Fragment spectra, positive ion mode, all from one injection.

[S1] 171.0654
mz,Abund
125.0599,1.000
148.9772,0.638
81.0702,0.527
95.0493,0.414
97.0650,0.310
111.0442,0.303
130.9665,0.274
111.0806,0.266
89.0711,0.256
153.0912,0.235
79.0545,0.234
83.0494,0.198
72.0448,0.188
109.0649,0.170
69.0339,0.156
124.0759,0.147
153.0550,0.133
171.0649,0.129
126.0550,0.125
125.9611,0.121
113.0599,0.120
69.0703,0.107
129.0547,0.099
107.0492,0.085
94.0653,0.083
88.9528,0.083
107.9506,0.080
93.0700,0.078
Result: C8H11O4+; most likely C8H10O4 as [M+H]+. No structure assigned. RT = 0.6 min.
Peak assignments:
- 171.0649 C8H11O4+ precursor
- 153.0550 C8H9O3+ (loss of H2O)
- 129.0547 C6H9O3+ (loss of C2H2O)
- 125.0599 C7H9O2+ (loss of CH2O2)
- 113.0599 C6H9O2+ (loss of C2H2O2)
- 111.0442 C6H7O2+ (loss of C2H4O2)
- 109.0649 C7H9O+ (loss of CH2O3)
- 107.0492 C7H7O+ (loss of CH2O2 + H2O)
- 97.0650 C6H9O+ (loss of C2H2O3)
- 95.0493 C6H7O+ (loss of C2H4O3)
- 93.0700 C7H9+ (loss of CH2O4)
- 83.0494 C5H7O+ (loss of C3H4O3)
- 81.0702 C6H9+ (loss of C2H2O4)
- 79.0545 C6H7+ (loss of C2H4O4)
- 69.0703 C5H9+
- 69.0339 C4H5O+

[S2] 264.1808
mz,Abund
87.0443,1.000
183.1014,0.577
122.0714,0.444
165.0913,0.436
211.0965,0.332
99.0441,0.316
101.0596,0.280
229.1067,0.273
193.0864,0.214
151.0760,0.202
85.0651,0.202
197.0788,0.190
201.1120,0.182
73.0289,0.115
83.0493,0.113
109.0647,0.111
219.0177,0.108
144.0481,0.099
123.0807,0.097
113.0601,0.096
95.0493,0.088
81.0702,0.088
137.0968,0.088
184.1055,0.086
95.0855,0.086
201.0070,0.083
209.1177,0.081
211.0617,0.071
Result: Ion formula probably C12H26NO5+. RT = 0.6 min.
Peak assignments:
- 201.1120 C10H17O4+ (loss of C2H9NO)
- 183.1014 C10H15O3+ (loss of C2H11NO2)
- 165.0913 C10H13O2+ (loss of C2H13NO3)
- 151.0760 C9H11O2+
- 137.0968 C9H13O+
- 123.0807 C8H11O+
- 113.0601 C6H9O2+
- 109.0647 C7H9O+
- 101.0596 C5H9O2+
- 99.0441 C5H7O2+
- 95.0855 C7H11+
- 95.0493 C6H7O+
- 87.0443 C4H7O2+
- 85.0651 C5H9O+
- 83.0493 C5H7O+
- 81.0702 C6H9+
- 73.0289 C3H5O2+

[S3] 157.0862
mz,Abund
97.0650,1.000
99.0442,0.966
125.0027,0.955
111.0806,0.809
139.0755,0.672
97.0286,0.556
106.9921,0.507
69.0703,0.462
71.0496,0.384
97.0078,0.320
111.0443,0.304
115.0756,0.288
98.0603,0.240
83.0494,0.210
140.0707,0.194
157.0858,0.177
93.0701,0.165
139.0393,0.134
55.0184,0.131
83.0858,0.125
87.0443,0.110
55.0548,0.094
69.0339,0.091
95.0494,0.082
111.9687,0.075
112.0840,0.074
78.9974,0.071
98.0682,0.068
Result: C8H13O3+; most likely C8H12O3 as [M+H]+. No structure assigned. RT = 0.6 min.
Peak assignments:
- 157.0858 C8H13O3+ precursor
- 139.0755 C8H11O2+ (loss of H2O)
- 115.0756 C6H11O2+ (loss of C2H2O)
- 111.0806 C7H11O+ (loss of CH2O2)
- 111.0443 C6H7O2+ (loss of C2H6O)
- 99.0442 C5H7O2+ (loss of C3H6O)
- 97.0650 C6H9O+ (loss of C2H4O2)
- 97.0286 C5H5O2+ (loss of C3H8O)
- 95.0494 C6H7O+ (loss of C2H6O2)
- 93.0701 C7H9+ (loss of CH2O2 + H2O)
- 87.0443 C4H7O2+ (loss of C4H6O)
- 83.0858 C6H11+ (loss of C2H2O3)
- 83.0494 C5H7O+ (loss of C3H6O2)
- 71.0496 C4H7O+ (loss of C4H6O2)
- 69.0703 C5H9+ (loss of C3H4O3)
- 69.0339 C4H5O+ (loss of C4H8O2)
- 55.0548 C4H7+
- 55.0184 C3H3O+

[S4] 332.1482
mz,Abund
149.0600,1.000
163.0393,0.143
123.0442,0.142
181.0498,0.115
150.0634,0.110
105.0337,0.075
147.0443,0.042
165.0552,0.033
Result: [M+NH4]+ of C18H18O5; best candidate, uncertain: Diethylene glycol dibenzoate, O=C(OCCOCCOC(=O)c1ccccc1)c1ccccc1. Likely class: Benzene and substituted derivatives. RT = 0.6 min.
Candidates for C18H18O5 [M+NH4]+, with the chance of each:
- 67% Diethylene glycol dibenzoate, O=C(OCCOCCOC(=O)c1ccccc1)c1ccccc1
- 33% none of these
Peak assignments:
- 181.0498 C9H9O4+
- 163.0393 C9H7O3+
- 149.0600 C9H9O2+
- 147.0443 C9H7O2+
- 123.0442 C7H7O2+
- 105.0337 C7H5O+

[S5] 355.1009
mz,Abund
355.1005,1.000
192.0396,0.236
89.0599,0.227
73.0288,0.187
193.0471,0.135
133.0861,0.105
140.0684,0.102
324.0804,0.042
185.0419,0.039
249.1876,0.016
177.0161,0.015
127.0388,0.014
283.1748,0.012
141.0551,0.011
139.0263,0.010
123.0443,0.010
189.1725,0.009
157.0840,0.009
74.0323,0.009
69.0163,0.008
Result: Tentatively Leonuriside A, COc1cc(O)cc(OC)c1OC1OC(CO)C(O)C(O)C1O or a related isomer (C14H20O9, [M+Na]+). RT = 0.7 min.
Candidates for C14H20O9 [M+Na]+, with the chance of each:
- 30% Leonuriside A, COc1cc(O)cc(OC)c1OC1OC(CO)C(O)C(O)C1O
- 17% Koaburaside, COc1cc(OC2OC(CO)C(O)C(O)C2O)cc(OC)c1O
- 53% none of these
Peak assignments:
- 355.1005 C14H20NaO9+ precursor
- 324.0804 C13H17NaO8+•
- 193.0471 C8H10NaO4+
- 192.0396 C8H9NaO4+•
- 185.0419 C6H10NaO5+
- 177.0161 C7H6NaO4+
- 141.0551 C7H9O3+
- 133.0861 C6H13O3+
- 127.0388 C6H7O3+
- 123.0443 C7H7O2+
- 89.0599 C4H9O2+
- 73.0288 C3H5O2+

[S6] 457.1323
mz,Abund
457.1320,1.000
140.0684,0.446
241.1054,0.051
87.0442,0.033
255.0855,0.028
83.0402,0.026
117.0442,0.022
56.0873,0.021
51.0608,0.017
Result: Composition C18H26NaO12+; not identified further. This ion alone may not settle the call. RT = 0.5 min

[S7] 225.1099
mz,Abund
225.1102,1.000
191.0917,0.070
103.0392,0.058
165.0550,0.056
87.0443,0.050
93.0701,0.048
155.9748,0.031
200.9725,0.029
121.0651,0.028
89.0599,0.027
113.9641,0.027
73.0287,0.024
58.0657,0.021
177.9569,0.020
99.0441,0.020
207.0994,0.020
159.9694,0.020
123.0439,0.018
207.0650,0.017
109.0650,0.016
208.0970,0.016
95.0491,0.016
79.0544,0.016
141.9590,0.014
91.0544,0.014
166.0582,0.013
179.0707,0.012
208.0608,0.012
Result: C10H18NaO4+; most likely C10H18O4 as [M+Na]+. No structure assigned. RT = 0.5 min

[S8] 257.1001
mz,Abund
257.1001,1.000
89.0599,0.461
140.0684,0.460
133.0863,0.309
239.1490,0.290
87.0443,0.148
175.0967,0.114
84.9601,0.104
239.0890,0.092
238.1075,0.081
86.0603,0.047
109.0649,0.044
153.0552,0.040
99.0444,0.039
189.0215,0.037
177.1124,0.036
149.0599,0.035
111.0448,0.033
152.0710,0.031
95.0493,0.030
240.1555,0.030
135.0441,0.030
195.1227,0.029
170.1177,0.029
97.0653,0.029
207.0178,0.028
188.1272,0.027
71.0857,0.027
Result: Ion formula probably C10H18NaO6+. This ion alone may not settle the call. RT = 0.6 min.
Peak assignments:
- 257.1001 C10H18NaO6+ precursor
- 239.0890 C10H16NaO5+ (loss of H2O)
- 177.1124 C8H17O4+ (loss of C2HNaO2)
- 175.0967 C8H15O4+ (loss of C2H3NaO2)
- 153.0552 C8H9O3+
- 149.0599 C9H9O2+
- 135.0441 C8H7O2+
- 133.0863 C6H13O3+
- 111.0448 C6H7O2+
- 109.0649 C7H9O+
- 99.0444 C5H7O2+
- 97.0653 C6H9O+
- 95.0493 C6H7O+
- 89.0599 C4H9O2+
- 87.0443 C4H7O2+
- 71.0857 C5H11+

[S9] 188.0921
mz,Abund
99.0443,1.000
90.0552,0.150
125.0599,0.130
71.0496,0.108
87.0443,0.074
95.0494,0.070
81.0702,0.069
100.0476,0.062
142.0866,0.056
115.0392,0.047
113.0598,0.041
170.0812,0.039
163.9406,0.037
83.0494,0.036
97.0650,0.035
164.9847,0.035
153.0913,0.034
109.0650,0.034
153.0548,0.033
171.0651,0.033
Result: [M+H]+ of C8H13NO4; best candidate, uncertain: 2-(4-oxopentanoylamino)propanoic acid, CC(=O)CCC(=O)NC(C)C(=O)O. RT = 0.6 min.
Candidates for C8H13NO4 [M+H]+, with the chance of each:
- 59% 2-(4-oxopentanoylamino)propanoic acid, CC(=O)CCC(=O)NC(C)C(=O)O
- 41% none of these
Peak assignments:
- 142.0866 C7H12NO2+ (loss of CH2O2)
- 125.0599 C7H9O2+ (loss of CH5NO2)
- 115.0392 C5H7O3+ (loss of C3H7NO)
- 113.0598 C6H9O2+ (loss of C2H5NO2)
- 99.0443 C5H7O2+ (loss of C3H7NO2)
- 95.0494 C6H7O+ (loss of C2H7NO3)
- 90.0552 C3H8NO2+ (loss of C5H6O2)
- 87.0443 C4H7O2+
- 81.0702 C6H9+
- 71.0496 C4H7O+

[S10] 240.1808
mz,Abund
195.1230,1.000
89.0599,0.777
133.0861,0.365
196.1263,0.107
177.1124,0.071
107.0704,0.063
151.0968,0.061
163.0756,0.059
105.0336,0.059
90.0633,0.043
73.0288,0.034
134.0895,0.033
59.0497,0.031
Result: Likely 3,6,9,12-Tetraoxatetradecan-1-ol, CCOCCOCCOCCOCCO (C10H22O5, [M+NH4]+). Likely class: Organooxygen compounds. RT = 0.6 min.
Candidates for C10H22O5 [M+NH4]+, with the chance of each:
- 73% 3,6,9,12-Tetraoxatetradecan-1-ol, CCOCCOCCOCCOCCO
- 27% none of these
Peak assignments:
- 195.1230 C8H19O5+ (loss of C2H7N)
- 177.1124 C8H17O4+ (loss of C2H9NO)
- 151.0968 C6H15O4+ (piece *OCCOCCOCCO)
- 107.0704 C4H11O3+ (piece *OCCOCCO)
- 89.0599 C4H9O2+

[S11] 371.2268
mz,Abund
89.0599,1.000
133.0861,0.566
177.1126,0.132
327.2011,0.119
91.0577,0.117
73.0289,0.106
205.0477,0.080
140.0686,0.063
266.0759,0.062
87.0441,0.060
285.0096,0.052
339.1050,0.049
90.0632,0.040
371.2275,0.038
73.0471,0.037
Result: Likely Octaethylene glycol, OCCOCCOCCOCCOCCOCCOCCOCCO (C16H34O9, [M+H]+). Likely class: Organooxygen compounds. RT = 0.6 min.
Candidates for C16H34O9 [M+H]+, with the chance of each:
- 89% Octaethylene glycol, OCCOCCOCCOCCOCCOCCOCCOCCO
- 11% none of these
Peak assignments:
- 371.2275 C16H35O9+ precursor
- 327.2011 C14H31O8+ (loss of C2H4O)
- 177.1126 C8H17O4+ (piece *CCOCCOCCOCCO)
- 133.0861 C6H13O3+ (piece *CCOCCOCCO)
- 89.0599 C4H9O2+ (piece *CCOCCO)
- 87.0441 C4H7O2+
- 73.0289 C3H5O2+

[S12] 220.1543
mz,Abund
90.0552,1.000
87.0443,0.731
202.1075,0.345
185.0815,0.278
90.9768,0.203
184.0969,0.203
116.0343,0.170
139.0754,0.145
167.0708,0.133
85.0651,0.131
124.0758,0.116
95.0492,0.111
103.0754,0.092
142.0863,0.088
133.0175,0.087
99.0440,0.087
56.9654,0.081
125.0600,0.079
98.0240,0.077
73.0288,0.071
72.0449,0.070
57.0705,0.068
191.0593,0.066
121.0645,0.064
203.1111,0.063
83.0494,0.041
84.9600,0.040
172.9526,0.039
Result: C10H22NO4+; most likely C10H21NO4 as [M+H]+. No structure assigned. This scan alone may not settle the call. RT = 0.7 min.
Peak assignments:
- 142.0863 C7H12NO2+ (loss of C3H10O2)
- 139.0754 C8H11O2+ (loss of C2H11NO2)
- 125.0600 C7H9O2+ (loss of C3H13NO2)
- 124.0758 C7H10NO+ (loss of C3H12O3)
- 121.0645 C8H9O+ (loss of C2H13NO3)
- 116.0343 C4H6NO3+
- 103.0754 C5H11O2+
- 99.0440 C5H7O2+
- 98.0240 C4H4NO2+
- 95.0492 C6H7O+
- 90.0552 C3H8NO2+
- 87.0443 C4H7O2+
- 85.0651 C5H9O+
- 83.0494 C5H7O+
- 73.0288 C3H5O2+
- 72.0449 C3H6NO+
- 57.0705 C4H9+

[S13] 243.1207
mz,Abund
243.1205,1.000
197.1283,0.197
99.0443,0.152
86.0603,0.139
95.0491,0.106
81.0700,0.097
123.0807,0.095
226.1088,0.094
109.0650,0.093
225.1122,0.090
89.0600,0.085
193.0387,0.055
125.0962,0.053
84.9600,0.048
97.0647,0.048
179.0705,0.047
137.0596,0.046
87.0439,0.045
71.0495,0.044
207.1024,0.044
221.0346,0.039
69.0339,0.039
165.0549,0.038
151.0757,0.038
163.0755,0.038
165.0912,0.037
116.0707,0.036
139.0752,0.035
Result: Ion formula probably C10H20NaO5+. This ion alone may not settle the call. RT = 0.6 min.
Peak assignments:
- 243.1205 C10H20NaO5+ precursor
- 165.0912 C10H13O2+ (loss of H7NaO3)
- 151.0757 C9H11O2+ (loss of CH9NaO3)
- 139.0752 C8H11O2+
- 137.0596 C8H9O2+
- 125.0962 C8H13O+
- 123.0807 C8H11O+
- 109.0650 C7H9O+
- 99.0443 C5H7O2+
- 97.0647 C6H9O+
- 95.0491 C6H7O+
- 89.0600 C4H9O2+
- 87.0439 C4H7O2+
- 81.0700 C6H9+
- 71.0495 C4H7O+
- 69.0339 C4H5O+

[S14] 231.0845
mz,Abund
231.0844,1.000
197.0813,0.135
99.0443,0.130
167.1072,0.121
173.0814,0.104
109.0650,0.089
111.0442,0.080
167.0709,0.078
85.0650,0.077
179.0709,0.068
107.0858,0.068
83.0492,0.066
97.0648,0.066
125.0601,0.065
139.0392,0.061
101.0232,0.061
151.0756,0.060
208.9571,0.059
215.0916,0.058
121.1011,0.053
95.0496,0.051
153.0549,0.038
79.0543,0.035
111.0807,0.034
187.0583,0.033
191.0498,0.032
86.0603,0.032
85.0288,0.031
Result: C8H16NaO6+; most likely C8H16O6 as [M+Na]+. No structure assigned. This scan alone may not settle the call. RT = 0.6 min.
Peak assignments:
- 231.0844 C8H16NaO6+ precursor
- 187.0583 C6H12NaO5+ (loss of C2H4O)
- 173.0814 C8H13O4+ (loss of H3NaO2)
- 153.0549 C8H9O3+ (loss of H7NaO3)
- 139.0392 C7H7O3+ (loss of CH9NaO3)
- 125.0601 C7H9O2+
- 111.0807 C7H11O+
- 111.0442 C6H7O2+
- 109.0650 C7H9O+
- 101.0232 C4H5O3+
- 99.0443 C5H7O2+
- 97.0648 C6H9O+
- 95.0496 C6H7O+
- 85.0650 C5H9O+
- 85.0288 C4H5O2+
- 83.0492 C5H7O+
- 79.0543 C6H7+

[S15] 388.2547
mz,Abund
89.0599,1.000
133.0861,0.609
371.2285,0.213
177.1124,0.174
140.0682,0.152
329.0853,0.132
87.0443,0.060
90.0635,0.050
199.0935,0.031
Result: Likely Octaethylene glycol, OCCOCCOCCOCCOCCOCCOCCOCCO (C16H34O9, [M+NH4]+). Likely class: Organooxygen compounds. RT = 0.5 min.
Candidates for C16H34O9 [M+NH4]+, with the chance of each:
- 88% Octaethylene glycol, OCCOCCOCCOCCOCCOCCOCCOCCO
- 12% none of these
Peak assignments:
- 371.2285 C16H35O9+ (loss of NH3)
- 177.1124 C8H17O4+ (piece *CCOCCOCCOCCO)
- 133.0861 C6H13O3+ (piece *CCOCCOCCO)
- 89.0599 C4H9O2+ (piece *CCOCCO)
- 87.0443 C4H7O2+

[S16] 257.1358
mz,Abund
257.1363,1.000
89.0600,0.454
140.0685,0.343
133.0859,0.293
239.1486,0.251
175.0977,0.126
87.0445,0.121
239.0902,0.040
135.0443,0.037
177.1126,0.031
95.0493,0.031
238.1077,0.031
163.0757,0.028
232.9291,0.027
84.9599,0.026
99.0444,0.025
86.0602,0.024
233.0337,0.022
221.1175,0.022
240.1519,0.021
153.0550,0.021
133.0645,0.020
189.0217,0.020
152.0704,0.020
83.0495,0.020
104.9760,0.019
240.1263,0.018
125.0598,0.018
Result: Ion formula probably C11H22NaO5+. This ion alone may not settle the call. RT = 0.7 min.
Peak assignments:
- 257.1363 C11H22NaO5+ precursor
- 177.1126 C8H17O4+ (loss of C3H5NaO)
- 175.0977 C8H15O4+ (loss of C3H7NaO)
- 133.0859 C6H13O3+
- 133.0645 C9H9O+
- 99.0444 C5H7O2+
- 95.0493 C6H7O+
- 89.0600 C4H9O2+
- 87.0445 C4H7O2+
- 83.0495 C5H7O+

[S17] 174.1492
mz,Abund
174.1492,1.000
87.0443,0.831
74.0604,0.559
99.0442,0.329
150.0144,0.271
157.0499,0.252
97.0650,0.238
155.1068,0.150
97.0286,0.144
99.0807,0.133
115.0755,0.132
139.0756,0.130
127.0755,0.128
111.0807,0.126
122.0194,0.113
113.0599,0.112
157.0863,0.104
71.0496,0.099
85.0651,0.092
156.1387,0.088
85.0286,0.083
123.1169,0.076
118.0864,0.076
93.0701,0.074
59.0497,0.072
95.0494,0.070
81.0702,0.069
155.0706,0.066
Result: [M+H]+ of C9H19NO2; best candidate, uncertain: CC1(C)CC(O)CC(C)(C)N1O. RT = 0.7 min.
Candidates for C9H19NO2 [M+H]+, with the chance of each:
- 55% CC1(C)CC(O)CC(C)(C)N1O
- 3% 3,3,7,7-tetramethyloxazepan-5-ol, CC1(C)CC(O)CC(C)(C)ON1
- 42% none of these
Peak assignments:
- 174.1492 C9H20NO2+ precursor
- 156.1387 C9H18NO+ (loss of H2O)
- 118.0864 C5H12NO2+ (loss of C4H8)
- 115.0755 C6H11O2+ (loss of C3H9N)
- 111.0807 C7H11O+ (loss of C2H9NO)
- 99.0807 C6H11O+ (loss of C3H9NO)
- 97.0650 C6H9O+ (loss of C3H11NO)
- 95.0494 C6H7O+ (loss of C3H13NO)
- 93.0701 C7H9+ (loss of C2H11NO2)
- 87.0443 C4H7O2+ (loss of C5H13N)
- 85.0651 C5H9O+ (loss of C4H11NO)
- 85.0286 C4H5O2+ (loss of C5H15N)
- 81.0702 C6H9+ (loss of C3H11NO2)
- 74.0604 C3H8NO+
- 71.0496 C4H7O+
- 59.0497 C3H7O+

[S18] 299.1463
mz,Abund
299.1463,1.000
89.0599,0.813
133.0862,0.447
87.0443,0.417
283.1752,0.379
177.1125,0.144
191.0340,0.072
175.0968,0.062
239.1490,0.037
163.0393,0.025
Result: Ion formula probably C13H24NaO6+. This scan alone may not settle the call. RT = 0.6 min.
Peak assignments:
- 299.1463 C13H24NaO6+ precursor
- 239.1490 C10H23O6+ (loss of C3HNa)
- 177.1125 C8H17O4+
- 175.0968 C8H15O4+
- 133.0862 C6H13O3+
- 89.0599 C4H9O2+
- 87.0443 C4H7O2+

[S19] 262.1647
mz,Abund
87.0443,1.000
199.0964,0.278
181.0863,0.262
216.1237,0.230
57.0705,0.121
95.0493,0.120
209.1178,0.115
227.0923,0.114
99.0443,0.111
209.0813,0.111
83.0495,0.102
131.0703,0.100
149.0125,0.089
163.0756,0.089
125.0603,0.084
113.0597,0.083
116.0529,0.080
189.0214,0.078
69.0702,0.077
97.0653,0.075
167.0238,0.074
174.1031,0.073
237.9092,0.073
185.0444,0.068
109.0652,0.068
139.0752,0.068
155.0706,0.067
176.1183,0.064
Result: Ion formula probably C12H24NO5+. RT = 0.6 min.
Peak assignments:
- 216.1237 C10H18NO4+ (loss of C2H6O)
- 209.1178 C12H17O3+ (loss of 2 H2O + NH3)
- 199.0964 C10H15O4+ (loss of C2H9NO)
- 181.0863 C10H13O3+ (loss of C2H11NO2)
- 163.0756 C10H11O2+ (loss of C2H13NO3)
- 139.0752 C8H11O2+
- 131.0703 C6H11O3+
- 125.0603 C7H9O2+
- 113.0597 C6H9O2+
- 109.0652 C7H9O+
- 99.0443 C5H7O2+
- 97.0653 C6H9O+
- 95.0493 C6H7O+
- 87.0443 C4H7O2+
- 83.0495 C5H7O+
- 69.0702 C5H9+
- 57.0705 C4H9+

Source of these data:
Organism or sample type: Homo sapiens
MS platform: Q Exactive
Study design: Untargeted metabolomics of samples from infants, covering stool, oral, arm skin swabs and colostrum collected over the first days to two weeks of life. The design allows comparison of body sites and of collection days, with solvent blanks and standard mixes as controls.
Run details: method: C18 reverse phase, positive ESI, Q Exactive; material: feces; extract: ethanol-water (9:1)
Keywords: SEED, untargeted metabolomics, fecal
